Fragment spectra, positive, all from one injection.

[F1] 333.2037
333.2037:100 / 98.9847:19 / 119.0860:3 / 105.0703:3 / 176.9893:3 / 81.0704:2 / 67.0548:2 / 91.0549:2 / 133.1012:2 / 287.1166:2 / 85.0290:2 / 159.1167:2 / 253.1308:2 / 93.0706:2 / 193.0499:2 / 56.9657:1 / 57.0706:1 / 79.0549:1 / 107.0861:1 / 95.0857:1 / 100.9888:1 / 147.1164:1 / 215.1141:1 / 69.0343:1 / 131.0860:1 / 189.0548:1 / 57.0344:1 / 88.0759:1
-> C18H30NaO4+; most likely C18H30O4 as [M+Na]+. No structure assigned. (p = 0.86). Collision energy 27.5.
Fragment ions: 333.2037: C18H30NaO4+ precursor; 159.1167: C12H15+; 147.1164: C11H15+; 133.1012: C10H13+; 131.0860: C10H11+; 119.0860: C9H11+; 107.0861: C8H11+; 105.0703: C8H9+; 95.0857: C7H11+; 93.0706: C7H9+; 91.0549: C7H7+; 85.0290: C4H5O2+; 81.0704: C6H9+; 79.0549: C6H7+; 69.0343: C4H5O+; 67.0548: C5H7+; 57.0706: C4H9+; 57.0344: C3H5O+

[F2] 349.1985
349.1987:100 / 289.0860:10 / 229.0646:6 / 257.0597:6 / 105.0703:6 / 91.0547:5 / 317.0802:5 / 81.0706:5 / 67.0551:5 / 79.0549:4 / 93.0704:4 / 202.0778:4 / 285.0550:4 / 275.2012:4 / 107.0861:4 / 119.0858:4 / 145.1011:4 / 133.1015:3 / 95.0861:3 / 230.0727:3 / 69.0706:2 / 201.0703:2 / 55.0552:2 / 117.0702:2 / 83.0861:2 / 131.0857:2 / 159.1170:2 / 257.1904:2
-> Tentative composition C18H30NaO5+. The call may need more than this one scan. (p = 0.66). Collision energy 27.5.
Fragment ions: 349.1987: C18H30NaO5+ precursor; 275.2012: C18H27O2+; 257.1904: C18H25O+; 159.1170: C12H15+; 145.1011: C11H13+; 133.1015: C10H13+; 131.0857: C10H11+; 119.0858: C9H11+; 117.0702: C9H9+; 107.0861: C8H11+; 105.0703: C8H9+; 95.0861: C7H11+; 93.0704: C7H9+; 91.0547: C7H7+; 83.0861: C6H11+; 81.0706: C6H9+; 79.0549: C6H7+; 69.0706: C5H9+; 67.0551: C5H7+; 55.0552: C4H7+

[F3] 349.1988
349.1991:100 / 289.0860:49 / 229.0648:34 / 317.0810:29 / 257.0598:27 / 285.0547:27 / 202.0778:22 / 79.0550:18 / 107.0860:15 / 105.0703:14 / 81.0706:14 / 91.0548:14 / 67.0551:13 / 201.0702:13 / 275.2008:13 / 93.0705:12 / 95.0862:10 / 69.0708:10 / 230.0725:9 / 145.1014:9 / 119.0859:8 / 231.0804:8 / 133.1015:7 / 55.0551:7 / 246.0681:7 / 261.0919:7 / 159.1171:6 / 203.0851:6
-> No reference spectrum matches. Formula: undetermined. Low-mass fragments fit 159.1171 C12H15+, 145.1014 C11H13+, 133.1015 C10H13+, 119.0859 C9H11+, 107.0860 C8H11+, 105.0703 C8H9+, 95.0862 C7H11+, 93.0705 C7H9+, 91.0548 C7H7+. Collision energy 27.5.

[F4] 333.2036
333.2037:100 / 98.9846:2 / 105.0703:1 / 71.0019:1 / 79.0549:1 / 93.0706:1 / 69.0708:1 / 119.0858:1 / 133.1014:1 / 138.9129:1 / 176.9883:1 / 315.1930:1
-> Tentative composition C18H30NaO4+. (p = 0.74). Collision energy 27.5.
Fragment ions: 333.2037: C18H30NaO4+ precursor; 315.1930: C18H28NaO3+; 133.1014: C10H13+; 119.0858: C9H11+; 105.0703: C8H9+; 93.0706: C7H9+; 79.0549: C6H7+; 69.0708: C5H9+

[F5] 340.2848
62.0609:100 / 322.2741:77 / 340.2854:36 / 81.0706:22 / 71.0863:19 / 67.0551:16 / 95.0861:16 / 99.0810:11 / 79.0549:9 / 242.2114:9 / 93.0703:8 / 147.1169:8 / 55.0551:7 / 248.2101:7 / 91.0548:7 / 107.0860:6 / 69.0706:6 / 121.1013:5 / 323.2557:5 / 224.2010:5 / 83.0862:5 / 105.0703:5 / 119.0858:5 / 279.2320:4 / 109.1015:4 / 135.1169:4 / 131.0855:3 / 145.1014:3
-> C20H38NO3+; most likely C20H37NO3 as [M+H]+. No structure assigned. (p = 0.92). Collision energy 27.5.
Fragment ions: 340.2854: C20H38NO3+ precursor; 322.2741: C20H36NO2+; 279.2320: C18H31O2+; 242.2114: C14H28NO2+; 224.2010: C14H26NO+; 147.1169: C11H15+; 135.1169: C10H15+; 121.1013: C9H13+; 119.0858: C9H11+; 109.1015: C8H13+; 107.0860: C8H11+; 105.0703: C8H9+; 99.0810: C6H11O+; 95.0861: C7H11+; 93.0703: C7H9+; 91.0548: C7H7+; 83.0862: C6H11+; 81.0706: C6H9+; 79.0549: C6H7+; 71.0863: C5H11+; 69.0706: C5H9+; 67.0551: C5H7+; 62.0609: C2H8NO+; 55.0551: C4H7+

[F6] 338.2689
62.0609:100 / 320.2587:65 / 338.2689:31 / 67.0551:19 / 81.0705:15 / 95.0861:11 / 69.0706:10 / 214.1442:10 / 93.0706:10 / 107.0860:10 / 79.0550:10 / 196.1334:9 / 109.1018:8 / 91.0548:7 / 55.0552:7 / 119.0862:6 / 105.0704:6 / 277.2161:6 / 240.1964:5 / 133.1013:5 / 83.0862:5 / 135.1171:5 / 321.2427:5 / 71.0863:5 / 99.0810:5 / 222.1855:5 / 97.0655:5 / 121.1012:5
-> A weak lead: NAE 18:3;O, C20H35NO3, [M+H]+. (p = 0.69). Collision energy 27.5.
Fragment ions: 338.2689: C20H36NO3+ precursor; 321.2427: C20H33O3+; 320.2587: C20H34NO2+; 277.2161: C18H29O2+; 240.1964: C14H26NO2+; 222.1855: C14H24NO+; 214.1442: C11H20NO3+; 196.1334: C11H18NO2+; 135.1171: C10H15+; 133.1013: C10H13+; 121.1012: C9H13+; 119.0862: C9H11+; 109.1018: C8H13+; 107.0860: C8H11+; 105.0704: C8H9+; 99.0810: C6H11O+; 97.0655: C6H9O+; 95.0861: C7H11+; 93.0706: C7H9+; 91.0548: C7H7+; 83.0862: C6H11+; 81.0705: C6H9+; 79.0550: C6H7+; 71.0863: C5H11+; 69.0706: C5H9+; 67.0551: C5H7+; 62.0609: C2H8NO+; 55.0552: C4H7+

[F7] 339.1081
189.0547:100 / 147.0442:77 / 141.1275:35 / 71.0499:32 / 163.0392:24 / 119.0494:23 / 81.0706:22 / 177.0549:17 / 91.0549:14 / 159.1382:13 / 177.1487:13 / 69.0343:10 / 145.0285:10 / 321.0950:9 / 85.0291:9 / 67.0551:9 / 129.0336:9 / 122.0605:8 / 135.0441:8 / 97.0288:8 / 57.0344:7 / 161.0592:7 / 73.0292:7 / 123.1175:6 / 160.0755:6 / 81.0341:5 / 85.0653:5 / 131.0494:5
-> Tentative composition C16H19O8+. (p = 0.86). Collision energy 27.5.
Fragment ions: 189.0547: C11H9O3+; 177.0549: C10H9O3+; 163.0392: C9H7O3+; 161.0592: C10H9O2+; 147.0442: C9H7O2+; 145.0285: C9H5O2+; 135.0441: C8H7O2+; 131.0494: C9H7O+; 129.0336: C9H5O+; 123.1175: C9H15+; 119.0494: C8H7O+; 97.0288: C5H5O2+; 91.0549: C7H7+; 85.0653: C5H9O+; 85.0291: C4H5O2+; 81.0706: C6H9+; 81.0341: C5H5O+; 73.0292: C3H5O2+; 71.0499: C4H7O+; 69.0343: C4H5O+; 67.0551: C5H7+; 57.0344: C3H5O+

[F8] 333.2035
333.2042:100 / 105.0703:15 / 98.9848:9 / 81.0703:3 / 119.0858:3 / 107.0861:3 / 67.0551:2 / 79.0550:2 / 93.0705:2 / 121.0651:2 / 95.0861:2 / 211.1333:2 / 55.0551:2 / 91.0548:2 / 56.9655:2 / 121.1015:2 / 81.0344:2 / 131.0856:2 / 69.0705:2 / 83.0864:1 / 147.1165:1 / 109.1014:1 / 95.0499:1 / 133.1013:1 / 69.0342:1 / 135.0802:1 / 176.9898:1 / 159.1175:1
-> C18H30NaO4+; most likely C18H30O4 as [M+Na]+. No structure assigned. (p = 0.88). Collision energy 27.5.
Fragment ions: 333.2042: C18H30NaO4+ precursor; 211.1333: C12H19O3+; 159.1175: C12H15+; 147.1165: C11H15+; 135.0802: C9H11O+; 133.1013: C10H13+; 131.0856: C10H11+; 121.1015: C9H13+; 121.0651: C8H9O+; 119.0858: C9H11+; 109.1014: C8H13+; 107.0861: C8H11+; 105.0703: C8H9+; 95.0861: C7H11+; 95.0499: C6H7O+; 93.0705: C7H9+; 91.0548: C7H7+; 83.0864: C6H11+; 81.0703: C6H9+; 81.0344: C5H5O+; 79.0550: C6H7+; 69.0705: C5H9+; 69.0342: C4H5O+; 67.0551: C5H7+; 55.0551: C4H7+

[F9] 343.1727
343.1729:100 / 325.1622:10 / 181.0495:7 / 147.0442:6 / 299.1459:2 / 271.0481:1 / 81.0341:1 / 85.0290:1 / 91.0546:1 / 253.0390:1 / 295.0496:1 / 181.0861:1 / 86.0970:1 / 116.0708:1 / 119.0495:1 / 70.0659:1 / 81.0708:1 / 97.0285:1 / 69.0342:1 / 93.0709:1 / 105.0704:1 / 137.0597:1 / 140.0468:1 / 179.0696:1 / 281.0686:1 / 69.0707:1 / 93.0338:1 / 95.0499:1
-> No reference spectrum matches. Ranked ion formulas (unconfirmed): C15H28NaO7+ 0.46. Mass differences fit H2O to 325.1622. Low-mass fragments fit 116.0708 C5H10NO2+, 105.0704 C8H9+, 97.0285 C5H5O2+, 93.0338 C6H5O+, 91.0546 C7H7+, 86.0970 C5H12N+, 85.0290 C4H5O2+, 81.0341 C5H5O+. Collision energy 27.5.

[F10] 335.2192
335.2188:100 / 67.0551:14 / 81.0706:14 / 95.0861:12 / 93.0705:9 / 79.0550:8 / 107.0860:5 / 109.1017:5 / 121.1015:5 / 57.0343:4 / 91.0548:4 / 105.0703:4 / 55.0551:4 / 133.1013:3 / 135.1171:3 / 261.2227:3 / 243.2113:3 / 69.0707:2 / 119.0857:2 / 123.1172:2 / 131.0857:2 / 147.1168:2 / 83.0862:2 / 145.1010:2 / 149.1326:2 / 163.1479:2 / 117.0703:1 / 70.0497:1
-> C18H32NaO4+; most likely C18H32O4 as [M+Na]+. No structure assigned. (p = 0.76). Collision energy 27.5.
Fragment ions: 335.2188: C18H32NaO4+ precursor; 261.2227: C18H29O+; 243.2113: C18H27+; 163.1479: C12H19+; 149.1326: C11H17+; 147.1168: C11H15+; 145.1010: C11H13+; 135.1171: C10H15+; 133.1013: C10H13+; 131.0857: C10H11+; 123.1172: C9H15+; 121.1015: C9H13+; 119.0857: C9H11+; 117.0703: C9H9+; 109.1017: C8H13+; 107.0860: C8H11+; 105.0703: C8H9+; 95.0861: C7H11+; 93.0705: C7H9+; 91.0548: C7H7+; 83.0862: C6H11+; 81.0706: C6H9+; 79.0550: C6H7+; 69.0707: C5H9+; 67.0551: C5H7+; 57.0343: C3H5O+; 55.0551: C4H7+

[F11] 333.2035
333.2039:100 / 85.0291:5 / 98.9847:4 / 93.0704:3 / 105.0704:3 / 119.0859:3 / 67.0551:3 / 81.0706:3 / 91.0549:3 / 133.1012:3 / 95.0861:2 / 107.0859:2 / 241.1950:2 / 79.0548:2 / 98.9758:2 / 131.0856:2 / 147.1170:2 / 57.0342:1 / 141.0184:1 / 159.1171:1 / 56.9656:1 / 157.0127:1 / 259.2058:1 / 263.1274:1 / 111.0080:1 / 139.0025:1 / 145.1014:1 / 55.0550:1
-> Tentative composition C18H30NaO4+. The call may need more than this one scan. (p = 0.74). Collision energy 27.5.
Fragment ions: 333.2039: C18H30NaO4+ precursor; 259.2058: C18H27O+; 241.1950: C18H25+; 159.1171: C12H15+; 147.1170: C11H15+; 145.1014: C11H13+; 141.0184: C6H5O4+; 133.1012: C10H13+; 131.0856: C10H11+; 119.0859: C9H11+; 111.0080: C5H3O3+; 107.0859: C8H11+; 105.0704: C8H9+; 95.0861: C7H11+; 93.0704: C7H9+; 91.0549: C7H7+; 85.0291: C4H5O2+; 81.0706: C6H9+; 79.0548: C6H7+; 67.0551: C5H7+; 57.0342: C3H5O+; 55.0550: C4H7+

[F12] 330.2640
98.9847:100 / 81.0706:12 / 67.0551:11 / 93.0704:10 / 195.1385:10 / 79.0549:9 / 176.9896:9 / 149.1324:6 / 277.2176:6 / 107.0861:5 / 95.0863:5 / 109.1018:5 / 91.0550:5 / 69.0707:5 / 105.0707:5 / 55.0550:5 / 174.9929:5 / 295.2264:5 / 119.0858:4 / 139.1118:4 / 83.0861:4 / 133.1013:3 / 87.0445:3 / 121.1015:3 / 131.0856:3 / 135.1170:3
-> The ion is C18H36NO4+. Some main peaks are unassigned, so the spectrum may be mixed. Collision energy 27.5.

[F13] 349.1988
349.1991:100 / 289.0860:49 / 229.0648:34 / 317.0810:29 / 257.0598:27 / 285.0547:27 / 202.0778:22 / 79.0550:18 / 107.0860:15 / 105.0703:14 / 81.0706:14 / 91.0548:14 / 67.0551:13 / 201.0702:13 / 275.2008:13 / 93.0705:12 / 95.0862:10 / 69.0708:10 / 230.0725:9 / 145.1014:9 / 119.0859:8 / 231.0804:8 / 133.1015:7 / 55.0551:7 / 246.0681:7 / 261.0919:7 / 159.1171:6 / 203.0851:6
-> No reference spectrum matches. Formula: undetermined. Low-mass fragments fit 159.1171 C12H15+, 145.1014 C11H13+, 133.1015 C10H13+, 119.0859 C9H11+, 107.0860 C8H11+, 105.0703 C8H9+, 95.0862 C7H11+, 93.0705 C7H9+, 91.0548 C7H7+. Collision energy 27.5.

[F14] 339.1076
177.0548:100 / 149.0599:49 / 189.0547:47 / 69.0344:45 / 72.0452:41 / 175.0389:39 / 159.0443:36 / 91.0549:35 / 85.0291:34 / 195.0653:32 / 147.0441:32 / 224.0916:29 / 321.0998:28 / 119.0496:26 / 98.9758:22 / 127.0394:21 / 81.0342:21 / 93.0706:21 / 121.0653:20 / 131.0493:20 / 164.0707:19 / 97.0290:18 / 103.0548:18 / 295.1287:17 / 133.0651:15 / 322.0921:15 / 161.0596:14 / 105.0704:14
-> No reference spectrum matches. Formula: undetermined. Mass differences fit C6H10O5 to 177.0548, C6H12O6 to 159.0443. Low-mass fragments fit 127.0394 C6H7O3+, 121.0653 C8H9O+, 105.0704 C8H9+, 103.0548 C8H7+, 97.0290 C5H5O2+, 93.0706 C7H9+, 91.0549 C7H7+. Collision energy 27.5.

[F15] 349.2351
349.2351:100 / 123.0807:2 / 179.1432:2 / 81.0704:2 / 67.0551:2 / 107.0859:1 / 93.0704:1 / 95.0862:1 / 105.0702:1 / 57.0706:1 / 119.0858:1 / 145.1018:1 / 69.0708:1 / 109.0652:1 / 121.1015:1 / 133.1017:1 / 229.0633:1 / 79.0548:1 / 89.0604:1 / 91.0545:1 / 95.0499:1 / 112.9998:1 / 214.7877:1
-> Tentative composition C19H34NaO4+. (p = 0.52). Collision energy 27.5.
Fragment ions: 349.2351: C19H34NaO4+ precursor; 179.1432: C12H19O+; 145.1018: C11H13+; 133.1017: C10H13+; 123.0807: C8H11O+; 121.1015: C9H13+; 119.0858: C9H11+; 109.0652: C7H9O+; 107.0859: C8H11+; 105.0702: C8H9+; 95.0862: C7H11+; 95.0499: C6H7O+; 93.0704: C7H9+; 91.0545: C7H7+; 81.0704: C6H9+; 79.0548: C6H7+; 69.0708: C5H9+; 67.0551: C5H7+; 57.0706: C4H9+

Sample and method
Source given for the study: Gardenia jasminoides
Acquired on: Q Exactive
Data set: Reference metabolome of Gardenia jasminoides, several tissues, redundant spectra removed
